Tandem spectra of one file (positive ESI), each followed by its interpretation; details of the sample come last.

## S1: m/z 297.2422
strong (>30%): 232.9279 109.1012 [C8H13+] 95.0855 [C7H11+] 81.0700 [C6H9+] 67.0545 [C5H7+]
medium (5-30%): 279.2306 [C18H31O2+] 250.9387 219.2108 [C16H27+] 204.9335 173.1330 163.1475 [C12H19+] 161.1328 [C12H17+] 149.1322 [C11H17+] 147.1170 [C11H15+] 137.1323 [C10H17+] 135.1164 [C10H15+] 123.1169 [C9H15+] 121.1008 [C9H13+] 107.0856 [C8H11+] 99.0804 [C6H11O+] 97.1012 [C7H13+] 93.0699 [C7H9+] 85.0652 [C5H9O+] 83.0856 [C6H11+] 71.0858 [C5H11+] 69.0701 [C5H9+] 57.0703 [C4H9+] 55.0549 [C4H7+]
Interpretation: A weak lead: FA 18:1;O2, C18H34O4, [M+H-H2O]+. Confidence 0.53. Observed at 367 s.

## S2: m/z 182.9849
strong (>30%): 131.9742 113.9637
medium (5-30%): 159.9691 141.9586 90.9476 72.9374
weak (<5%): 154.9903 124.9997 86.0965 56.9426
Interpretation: Reads as inorganic or metal-containing ion. Confidence 0.80. Observed at 368 s.

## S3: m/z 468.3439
strong (>30%): 104.1069 [C5H14NO+]
medium (5-30%): 468.3450 [C23H51NO6P+ (precursor)] 184.0735 [C5H15NO4P+] 124.9998 [C2H6O4P+] 86.0964 [C5H12N+]
weak (<5%): 105.1102
Interpretation: Likely the lipid LPC O-15:0 (C23H50NO6P, [M+H]+). Confidence 0.83. Observed at 369 s.

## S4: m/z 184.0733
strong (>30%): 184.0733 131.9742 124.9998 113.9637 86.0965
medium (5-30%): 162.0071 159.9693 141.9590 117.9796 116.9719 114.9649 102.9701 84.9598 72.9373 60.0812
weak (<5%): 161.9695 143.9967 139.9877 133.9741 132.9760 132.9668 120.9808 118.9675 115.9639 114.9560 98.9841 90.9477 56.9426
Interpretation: Composition C5H15NO4P+; not identified further. Observed at 369 s.

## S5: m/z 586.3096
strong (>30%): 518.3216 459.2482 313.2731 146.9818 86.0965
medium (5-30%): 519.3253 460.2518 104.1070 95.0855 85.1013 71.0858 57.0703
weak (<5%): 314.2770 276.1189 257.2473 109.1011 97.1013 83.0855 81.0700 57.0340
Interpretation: Small ions: 104.1070 C5H14NO+, 95.0855 C7H11+, 86.0965 C5H12N+, 85.1013 C6H13+, 71.0858 C5H11+, 57.0703 C4H9+. Observed at 370 s.

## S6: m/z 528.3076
strong (>30%): 469.2688 387.2894 [C25H39O3+] 104.1069 [C5H14NO+] 62.0604 [C2H8NO+]
medium (5-30%): 470.2727 388.2917 356.2944 [C24H38NO+] 146.9819 145.1010 [C11H13+] 133.1013 [C10H13+] 131.0855 [C10H11+] 121.1011 [C9H13+] 119.0854 [C9H11+] 117.0701 [C9H9+] 107.0855 [C8H11+] 105.0698 [C8H9+] 98.9842 [H4O4P+] 95.0854 [C7H11+] 93.0699 [C7H9+] 91.0541 [C7H7+] 86.0965 [C5H12N+] 81.0700 [C6H9+] 79.0544 [C6H7+] 67.0545 [C5H7+]
weak (<5%): 173.0210 [C3H10O6P+] 159.1167 69.0701 [C5H9+] 60.0813
Interpretation: A weak lead: LPE 22:5, C27H46NO7P, [M+H]+. Confidence 0.63. Observed at 371 s.

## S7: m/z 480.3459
strong (>30%): 308.2942 [C20H38NO+] 104.1069 [C5H14NO+]
medium (5-30%): 480.3453 [C24H51NO6P+ (precursor)] 184.0734 [C5H15NO4P+] 125.0000 [C2H6O4P+] 86.0964 [C5H12N+]
weak (<5%): 339.2885 309.2974 241.0307 122.0270 60.0812
Interpretation: Ion C24H51NO6P+, likely [M+H]+ of C24H50NO6P; structure open. Class: Glycerophospholipids. Confidence 0.90. Observed at 371 s.

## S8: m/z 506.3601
strong (>30%): 104.1069 [C5H14NO+]
medium (5-30%): 506.3604 [C26H53NO6P+ (precursor)] 184.0733 [C5H15NO4P+] 124.9998 [C2H6O4P+] 86.0965 [C5H12N+]
weak (<5%): 105.1102 60.0812
Interpretation: Likely the lipid LPC O-18:2 (C26H52NO6P, [M+H]+). Confidence 0.78. Observed at 372 s.

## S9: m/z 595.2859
strong (>30%): 433.2326 [C19H39NaO7P+] 313.2729 [C19H37O3+] 104.1069
medium (5-30%): 595.2850 [C25H49NaO12P+ (precursor)] 535.2715 434.2349 415.2214 [C19H37NaO6P+] 283.0190 [C6H13NaO9P+] 265.0083 [C6H11NaO8P+] 195.0032 [C3H9NaO6P+] 184.0731 176.9925 [C3H7NaO5P+] 146.9815 [C2H5NaO4P+] 132.1382 120.9662 105.1102 86.0963 71.0858 [C5H11+] 57.0703 [C4H9+]
weak (<5%): 494.2335 469.2688 314.2759 95.0855 [C7H11+] 85.1013
Interpretation: A weak lead: LPI 16:0, C25H49O12P, [M+Na]+. Confidence 0.66. Observed at 372 s.

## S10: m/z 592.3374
strong (>30%): 104.1069 [C5H14NO+]
medium (5-30%): 533.2637 [C27H43NaO7P+] 146.9817 [C2H5NaO4P+] 86.0965 [C5H12N+]
weak (<5%): 592.3372 [C30H52NNaO7P+ (precursor)] 534.2671 105.1103
Interpretation: A weak lead: LPC 22:5, C30H52NO7P, [M+Na]+. Confidence 0.57. Observed at 373 s.

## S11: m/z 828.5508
strong (>30%): 645.4856 146.9818 [C2H5NaO4P+] 86.0965 [C5H12N+]
medium (5-30%): 769.4747 [C43H71NaO8P+] 646.4892 184.0731 129.1023 120.0804 [C8H10N+] 104.1070 [C5H14NO+] 95.0854 [C7H11+] 93.0697 [C7H9+] 91.0545 [C7H7+] 84.0808 [C5H10N+] 84.0444 [C4H6NO+] 81.0698 [C6H9+] 79.0545 [C6H7+] 71.0858 [C5H11+] 71.0732 70.0654 [C4H8N+] 67.0546 [C5H7+] 57.0703 [C4H9+]
weak (<5%): 459.2534 131.0856 110.0718 109.1012 85.1014 72.0812 [C4H10N+] 69.0703
Interpretation: Ion C46H80NNaO8P+, likely [M+Na]+ of C46H80NO8P; structure open. Confidence 0.81. Observed at 374 s.

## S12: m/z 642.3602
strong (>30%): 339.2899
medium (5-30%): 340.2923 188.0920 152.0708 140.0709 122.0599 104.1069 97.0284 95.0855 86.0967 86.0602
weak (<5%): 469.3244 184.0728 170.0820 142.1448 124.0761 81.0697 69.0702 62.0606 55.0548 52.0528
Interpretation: Small ions: 152.0708 C8H10NO2+, 140.0709 C7H10NO2+, 122.0599 C7H8NO+, 104.1069 C5H14NO+, 97.0284 C5H5O2+, 95.0855 C7H11+, 86.0967 C5H12N+, 86.0602 C4H8NO+. Observed at 374 s.

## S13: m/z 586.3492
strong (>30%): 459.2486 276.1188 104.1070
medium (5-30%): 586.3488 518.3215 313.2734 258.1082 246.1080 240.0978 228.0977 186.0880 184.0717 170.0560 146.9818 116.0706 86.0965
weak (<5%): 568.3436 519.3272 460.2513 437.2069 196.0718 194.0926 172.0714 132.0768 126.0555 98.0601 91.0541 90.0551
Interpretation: Small ions: 170.0560 C6H8N3O3+, 116.0706 C5H10NO2+, 104.1070 C5H14NO+, 86.0965 C5H12N+. Formula candidates: C32H48N3O7+ (89% of fragment height). Observed at 375 s.

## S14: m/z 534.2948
strong (>30%): 104.1070 [C5H14NO+]
medium (5-30%): 534.2932 [C24H50KNO7P+ (precursor)] 475.2224 [C21H41KO7P+] 184.0734 86.0966 [C5H12N+]
weak (<5%): 222.0240 203.0076 105.1105
Interpretation: Likely the lipid LPC 16:0 (C24H50NO7P, [M+K]+). Confidence 0.82. Observed at 375 s.

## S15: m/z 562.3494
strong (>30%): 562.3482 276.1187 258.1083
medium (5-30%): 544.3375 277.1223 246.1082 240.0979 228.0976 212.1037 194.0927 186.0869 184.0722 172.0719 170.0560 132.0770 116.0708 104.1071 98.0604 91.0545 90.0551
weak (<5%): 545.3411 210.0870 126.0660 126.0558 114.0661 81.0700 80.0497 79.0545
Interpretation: Composition C28H53NO8P+; not identified further. This scan alone may not settle the call. Observed at 375 s.
